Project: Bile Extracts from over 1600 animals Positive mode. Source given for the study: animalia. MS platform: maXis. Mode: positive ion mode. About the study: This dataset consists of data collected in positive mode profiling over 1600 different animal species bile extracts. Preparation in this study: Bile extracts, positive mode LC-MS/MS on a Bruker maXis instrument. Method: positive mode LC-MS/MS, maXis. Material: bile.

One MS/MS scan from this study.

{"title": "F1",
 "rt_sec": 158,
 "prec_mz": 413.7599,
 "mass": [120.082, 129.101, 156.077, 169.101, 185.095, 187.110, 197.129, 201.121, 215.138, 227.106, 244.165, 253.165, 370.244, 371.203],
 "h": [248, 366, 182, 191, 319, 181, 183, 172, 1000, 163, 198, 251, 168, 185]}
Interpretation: Small ions: 120.082 C8H10N+. Formula: undetermined. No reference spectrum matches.
